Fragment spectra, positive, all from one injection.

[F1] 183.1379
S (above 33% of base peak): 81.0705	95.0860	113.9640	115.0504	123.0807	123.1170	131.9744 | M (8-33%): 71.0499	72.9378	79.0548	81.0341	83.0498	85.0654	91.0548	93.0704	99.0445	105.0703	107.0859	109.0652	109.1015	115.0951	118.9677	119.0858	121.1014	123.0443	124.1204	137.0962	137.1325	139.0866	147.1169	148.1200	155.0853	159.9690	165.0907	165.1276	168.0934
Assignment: Mass differences fit H2O to 165.1276, CH2O2 to 137.1325, C2H6O to 137.0962, C2H4O2 to 123.1170. Small ions: 165.1276 C11H17O+, 139.0866 C7H11N2O+, 137.1325 C10H17+, 137.0962 C9H13O+, 123.1170 C9H15+, 123.0807 C8H11O+, 121.1014 C9H13+, 109.1015 C8H13+, 109.0652 C7H9O+, 107.0859 C8H11+, 99.0445 C5H7O2+, 95.0860 C7H11+, 93.0704 C7H9+, 85.0654 C5H9O+, 83.0498 C5H7O+, 81.0705 C6H9+, 81.0341 C5H5O+, 79.0548 C6H7+. No confident formula. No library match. RT = 580 s

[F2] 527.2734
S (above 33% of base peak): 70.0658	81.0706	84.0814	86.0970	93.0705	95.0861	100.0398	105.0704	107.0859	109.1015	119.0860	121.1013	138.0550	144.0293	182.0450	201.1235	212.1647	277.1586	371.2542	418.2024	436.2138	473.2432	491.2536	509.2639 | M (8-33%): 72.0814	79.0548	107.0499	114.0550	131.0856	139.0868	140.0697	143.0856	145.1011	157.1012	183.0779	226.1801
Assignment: Mass differences fit H2O to 509.2639, 2 H2O to 491.2536, 3 H2O to 473.2432. Small ions: 157.1012 C12H13+, 145.1011 C11H13+, 144.0293 C5H6NO4+, 143.0856 C11H11+, 139.0868 C7H11N2O+, 138.0550 C7H8NO2+, 131.0856 C10H11+, 121.1013 C9H13+, 119.0860 C9H11+, 114.0550 C5H8NO2+, 109.1015 C8H13+, 107.0859 C8H11+, 107.0499 C7H7O+, 105.0704 C8H9+, 100.0398 C4H6NO2+, 95.0861 C7H11+, 93.0705 C7H9+, 86.0970 C5H12N+, 84.0814 C5H10N+, 81.0706 C6H9+, 79.0548 C6H7+, 72.0814 C4H10N+, 70.0658 C4H8N+. Ranked ion formulas (unconfirmed): C29H39N2O7+ 0.27. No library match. RT = 582 s

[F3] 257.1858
S (above 33% of base peak): 81.0704 [C6H9+]	95.0860 [C7H11+]	109.1015 [C8H13+]	151.1481 [C11H19+] | M (8-33%): 212.1644 [C12H22NO2+] | W (below 8%): 71.0862	79.0548	83.0860	85.0653	85.1017	91.0546	93.0703	97.0652	105.0703	107.0859	109.0651 [C7H9O+]	111.0807	112.0759	113.0965	119.0857 [C9H11+]	121.1013	123.0807	123.1170	131.0856	133.1013	137.0961 [C9H13O+]	145.1012	159.1167	161.1325	175.1483	179.1429	185.1321	193.1587	221.1533	239.1637	257.1879 [precursor]
Assignment: C13H25N2O3+; most likely C13H24N2O3 as [M+H]+. No structure assigned. A better scan would help confirm this. Confidence 0.88. RT = 582 s

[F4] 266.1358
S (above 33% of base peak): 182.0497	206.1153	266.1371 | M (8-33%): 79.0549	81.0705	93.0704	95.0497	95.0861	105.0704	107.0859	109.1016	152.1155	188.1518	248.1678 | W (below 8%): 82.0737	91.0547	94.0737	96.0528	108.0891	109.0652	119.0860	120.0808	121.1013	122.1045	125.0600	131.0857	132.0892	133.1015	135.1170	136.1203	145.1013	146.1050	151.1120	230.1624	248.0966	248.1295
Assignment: Mass differences fit C2H4O2 to 206.1153. Small ions: 151.1120 C10H15O+, 135.1170 C10H15+, 125.0600 C7H9O2+, 121.1013 C9H13+, 109.1016 C8H13+, 109.0652 C7H9O+, 107.0859 C8H11+, 95.0861 C7H11+, 95.0497 C6H7O+, 93.0704 C7H9+, 81.0705 C6H9+, 79.0549 C6H7+. No confident formula. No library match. RT = 582 s

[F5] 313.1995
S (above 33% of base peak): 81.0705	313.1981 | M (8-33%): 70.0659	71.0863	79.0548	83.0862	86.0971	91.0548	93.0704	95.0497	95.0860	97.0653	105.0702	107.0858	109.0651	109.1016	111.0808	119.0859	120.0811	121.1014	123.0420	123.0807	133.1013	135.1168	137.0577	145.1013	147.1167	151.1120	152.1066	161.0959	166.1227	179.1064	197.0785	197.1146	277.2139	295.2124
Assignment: Small ions: 166.1227 C10H16NO+, 151.1120 C10H15O+, 147.1167 C11H15+, 145.1013 C11H13+, 135.1168 C10H15+, 133.1013 C10H13+, 123.0807 C8H11O+, 121.1014 C9H13+, 120.0811 C8H10N+, 119.0859 C9H11+, 111.0808 C7H11O+, 109.1016 C8H13+, 109.0651 C7H9O+, 107.0858 C8H11+, 105.0702 C8H9+, 97.0653 C6H9O+, 95.0860 C7H11+, 95.0497 C6H7O+, 93.0704 C7H9+, 91.0548 C7H7+, 86.0971 C5H12N+, 83.0862 C6H11+, 81.0705 C6H9+, 79.0548 C6H7+. No confident formula. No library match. RT = 583 s

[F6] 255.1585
S (above 33% of base peak): 81.0704 [C6H9+]	95.0860 [C7H11+]	109.1015 [C8H13+]	151.1481 [C11H19+] | M (8-33%): 79.0548 [C6H7+]	91.0547 [C7H7+]	93.0703 [C7H9+]	105.0703 [C8H9+]	107.0859 [C8H11+]	112.0761	119.0858 [C9H11+]	121.1014 [C9H13+]	131.0856 [C10H11+]	133.1012 [C10H13+]	137.0962 [C9H13O+]	143.0856 [C11H11+]	145.1012 [C11H13+]	157.1012 [C12H13+]	159.1167 [C12H15+]	183.1167 [C14H15+]	193.1586 [C13H21O+]	212.1644	221.1535	239.1823	240.1954 | W (below 8%): 71.0498 [C4H7O+]	97.0652 [C6H9O+]	117.0701 [C9H9+]	129.0700 [C10H9+]	139.0866	161.0960 [C11H13O+]	161.1323 [C12H17+]	169.1012 [C13H13+]	173.1324 [C13H17+]	175.1484 [C13H19+]	211.1075
Assignment: Tentative composition C14H23O4+. Confidence 0.90. RT = 584 s

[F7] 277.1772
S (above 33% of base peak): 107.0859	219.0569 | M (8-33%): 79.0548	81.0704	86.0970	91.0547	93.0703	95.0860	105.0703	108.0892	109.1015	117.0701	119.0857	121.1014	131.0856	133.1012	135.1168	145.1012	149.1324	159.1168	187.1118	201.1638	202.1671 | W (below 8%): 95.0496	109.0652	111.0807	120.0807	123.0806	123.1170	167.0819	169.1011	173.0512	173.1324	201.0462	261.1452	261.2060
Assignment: Small ions: 149.1324 C11H17+, 135.1168 C10H15+, 123.1170 C9H15+, 123.0806 C8H11O+, 121.1014 C9H13+, 109.1015 C8H13+, 107.0859 C8H11+, 95.0860 C7H11+, 95.0496 C6H7O+, 93.0703 C7H9+, 86.0970 C5H12N+, 81.0704 C6H9+, 79.0548 C6H7+. No confident formula. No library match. RT = 585 s

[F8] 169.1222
S (above 33% of base peak): 79.0549 [C6H7+]	81.0705 [C6H9+]	83.0861 [C6H11+]	97.1016 [C7H13+]	107.0859 [C8H11+]	112.0761	143.0856	143.1336	156.0934 | M (8-33%): 71.0498 [C4H7O+]	71.0862 [C5H11+]	72.0532	72.0895	83.0497 [C5H7O+]	84.0450	85.0653 [C5H9O+]	86.0969	91.0547 [C7H7+]	93.0704 [C7H9+]	95.0497 [C6H7O+]	95.0860 [C7H11+]	97.0652 [C6H9O+]	99.0808 [C6H11O+]	100.0841	109.1015 [C8H13+]	111.0807 [C7H11O+]	125.0963 [C8H13O+]	128.0621	129.0692	135.0805 [C9H11O+]	141.0700	141.1275 [C9H17O+]	142.0776	142.1308	153.0910 [C9H13O2+]	153.1274
Assignment: The ion is C10H17O2+. Confidence 1.00. RT = 586 s

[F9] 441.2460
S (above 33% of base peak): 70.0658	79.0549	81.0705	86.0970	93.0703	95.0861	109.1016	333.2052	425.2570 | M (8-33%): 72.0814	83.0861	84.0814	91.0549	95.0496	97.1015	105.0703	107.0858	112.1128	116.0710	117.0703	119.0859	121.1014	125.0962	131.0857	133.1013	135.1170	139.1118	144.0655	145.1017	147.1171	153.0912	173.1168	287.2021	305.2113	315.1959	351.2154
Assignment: Small ions: 147.1171 C11H15+, 145.1017 C11H13+, 144.0655 C6H10NO3+, 139.1118 C9H15O+, 135.1170 C10H15+, 133.1013 C10H13+, 131.0857 C10H11+, 125.0962 C8H13O+, 121.1014 C9H13+, 119.0859 C9H11+, 117.0703 C9H9+, 116.0710 C5H10NO2+, 112.1128 C7H14N+, 109.1016 C8H13+, 107.0858 C8H11+, 105.0703 C8H9+, 97.1015 C7H13+, 95.0861 C7H11+, 95.0496 C6H7O+, 93.0703 C7H9+, 91.0549 C7H7+, 86.0970 C5H12N+, 84.0814 C5H10N+, 83.0861 C6H11+, 81.0705 C6H9+, 79.0549 C6H7+, 72.0814 C4H10N+, 70.0658 C4H8N+. No confident formula. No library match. RT = 587 s

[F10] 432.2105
S (above 33% of base peak): 432.2097 [precursor] | M (8-33%): 154.0475 [C5H9NNaO3+]	277.1158 [C12H18N2NaO4+]	303.0950 [C13H16N2NaO5+] | W (below 8%): 70.0658 [C4H8N+]	71.0499	72.0814 [C4H10N+]	79.0547 [C6H7+]	81.0705 [C6H9+]	83.0861 [C6H11+]	84.0450	86.0969 [C5H12N+]	91.0549 [C7H7+]	93.0702 [C7H9+]	95.0861 [C7H11+]	97.1018	105.0703	107.0859 [C8H11+]	109.1016 [C8H13+]	116.0710	120.0811 [C8H10N+]	123.0920 [C7H11N2+]	144.0656	146.0584	186.1491 [C10H20NO2+]	198.1487	256.2631	257.1628 [C14H22N2NaO+]	276.1318 [C12H19N3NaO3+]	301.1521 [C15H22N2NaO3+]	302.1110 [C13H17N3NaO4+]	320.1215 [C13H19N3NaO5+]	321.1055 [C13H18N2NaO6+]	336.2529	388.2206 [C19H31N3NaO4+]	414.2314
Assignment: C20H31N3NaO6+; most likely C20H31N3O6 as [M+Na]+. No structure assigned. Confidence 0.81. RT = 587 s

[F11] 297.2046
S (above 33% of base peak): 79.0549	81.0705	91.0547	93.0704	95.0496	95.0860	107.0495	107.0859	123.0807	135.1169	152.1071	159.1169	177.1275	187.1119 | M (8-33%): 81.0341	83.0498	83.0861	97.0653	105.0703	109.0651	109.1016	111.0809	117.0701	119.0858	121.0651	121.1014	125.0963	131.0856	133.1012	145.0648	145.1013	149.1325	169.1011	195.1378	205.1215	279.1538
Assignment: Small ions: 149.1325 C11H17+, 135.1169 C10H15+, 133.1012 C10H13+, 125.0963 C8H13O+, 123.0807 C8H11O+, 121.1014 C9H13+, 121.0651 C8H9O+, 119.0858 C9H11+, 111.0809 C7H11O+, 109.1016 C8H13+, 109.0651 C7H9O+, 107.0859 C8H11+, 107.0495 C7H7O+, 105.0703 C8H9+, 97.0653 C6H9O+, 95.0860 C7H11+, 95.0496 C6H7O+, 93.0704 C7H9+, 91.0547 C7H7+, 83.0861 C6H11+, 83.0498 C5H7O+, 81.0705 C6H9+, 81.0341 C5H5O+, 79.0549 C6H7+. No confident formula. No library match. RT = 588 s

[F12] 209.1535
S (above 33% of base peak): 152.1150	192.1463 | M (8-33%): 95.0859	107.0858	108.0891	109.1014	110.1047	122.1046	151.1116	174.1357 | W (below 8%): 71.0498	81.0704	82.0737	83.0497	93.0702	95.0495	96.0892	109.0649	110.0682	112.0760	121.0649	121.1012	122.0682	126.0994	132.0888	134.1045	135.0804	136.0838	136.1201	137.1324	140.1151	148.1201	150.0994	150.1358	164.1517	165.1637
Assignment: C13H21O2+; most likely C13H20O2 as [M+H]+. No structure assigned. Some main peaks are unassigned, so the spectrum may be mixed. RT = 588 s

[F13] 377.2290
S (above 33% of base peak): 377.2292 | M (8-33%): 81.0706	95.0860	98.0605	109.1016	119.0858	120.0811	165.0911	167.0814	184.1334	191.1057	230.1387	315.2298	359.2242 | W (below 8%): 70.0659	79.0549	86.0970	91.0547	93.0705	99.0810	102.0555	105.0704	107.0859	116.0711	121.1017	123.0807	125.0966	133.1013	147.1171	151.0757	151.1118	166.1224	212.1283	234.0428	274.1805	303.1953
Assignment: Small ions: 167.0814 C8H11N2O2+, 151.1118 C10H15O+, 151.0757 C9H11O2+, 147.1171 C11H15+, 133.1013 C10H13+, 125.0966 C8H13O+, 123.0807 C8H11O+, 121.1017 C9H13+, 120.0811 C8H10N+, 119.0858 C9H11+, 116.0711 C5H10NO2+, 109.1016 C8H13+, 107.0859 C8H11+, 105.0704 C8H9+, 102.0555 C4H8NO2+, 99.0810 C6H11O+, 98.0605 C5H8NO+, 95.0860 C7H11+, 93.0705 C7H9+, 91.0547 C7H7+, 86.0970 C5H12N+, 81.0706 C6H9+, 79.0549 C6H7+, 70.0659 C4H8N+. No confident formula. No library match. RT = 589 s

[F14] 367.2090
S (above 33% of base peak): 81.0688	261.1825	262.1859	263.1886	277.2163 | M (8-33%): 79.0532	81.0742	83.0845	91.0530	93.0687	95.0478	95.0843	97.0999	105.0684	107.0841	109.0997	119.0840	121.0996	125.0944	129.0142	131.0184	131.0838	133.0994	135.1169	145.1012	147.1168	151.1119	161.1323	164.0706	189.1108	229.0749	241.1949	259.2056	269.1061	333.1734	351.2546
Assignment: Tentative composition C18H32NaO6+. This spectrum alone may not be enough to confirm it. RT = 592 s

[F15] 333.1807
S (above 33% of base peak): 112.1124 [C7H14N+]	140.1070 [C8H14NO+] | M (8-33%): 72.0450 [C3H6NO+]	84.0813 [C5H10N+]	86.0970 [C5H12N+]	95.0860 [C7H11+]	120.0810 [C8H10N+]	146.0963 [C10H12N+]	192.1019 [C11H14NO2+]	289.1539	305.1856 [C17H25N2O3+] | W (below 8%): 70.0294 [C3H4NO+]	70.0658 [C4H8N+]	71.0862 [C5H11+]	73.0655 [C4H9O+]	79.0548	81.0705 [C6H9+]	84.0449 [C4H6NO+]	91.0547 [C7H7+]	93.0703 [C7H9+]	105.0702 [C8H9+]	107.0859 [C8H11+]	116.0709 [C5H10NO2+]	117.0701	119.0856 [C9H11+]	121.1014	122.0967 [C8H12N+]	130.0652 [C9H8N+]	131.0856 [C10H11+]	133.1013 [C10H13+]	145.1011 [C11H13+]	166.0862 [C9H12NO2+]	168.1020	220.0967 [C12H14NO3+]	297.1862	315.1929
Assignment: C18H25N2O4+; most likely C18H24N2O4 as [M+H]+. No structure assigned. Confidence 0.76. RT = 594 s

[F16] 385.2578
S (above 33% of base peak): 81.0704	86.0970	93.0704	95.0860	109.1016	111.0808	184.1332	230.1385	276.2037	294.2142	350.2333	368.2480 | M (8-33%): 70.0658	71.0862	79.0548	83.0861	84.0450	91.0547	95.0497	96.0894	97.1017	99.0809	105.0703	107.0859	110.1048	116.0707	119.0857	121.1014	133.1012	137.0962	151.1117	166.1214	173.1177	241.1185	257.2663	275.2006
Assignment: Small ions: 173.1177 C9H17O3+, 151.1117 C10H15O+, 137.0962 C9H13O+, 133.1012 C10H13+, 121.1014 C9H13+, 119.0857 C9H11+, 116.0707 C5H10NO2+, 111.0808 C7H11O+, 109.1016 C8H13+, 107.0859 C8H11+, 105.0703 C8H9+, 99.0809 C6H11O+, 97.1017 C7H13+, 95.0860 C7H11+, 95.0497 C6H7O+, 93.0704 C7H9+, 91.0547 C7H7+, 86.0970 C5H12N+, 84.0450 C4H6NO+, 83.0861 C6H11+, 81.0704 C6H9+, 79.0548 C6H7+, 71.0862 C5H11+, 70.0658 C4H8N+. No confident formula. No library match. RT = 594 s

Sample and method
Organism: Streptomyces clavuligerus
Instrument: Q Exactive
Study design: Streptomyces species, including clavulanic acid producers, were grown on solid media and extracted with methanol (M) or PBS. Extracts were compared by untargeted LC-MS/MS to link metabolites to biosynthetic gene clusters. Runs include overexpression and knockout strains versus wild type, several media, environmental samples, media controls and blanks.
Run details: extract: methanol; genotype: nocE overexpression
Study: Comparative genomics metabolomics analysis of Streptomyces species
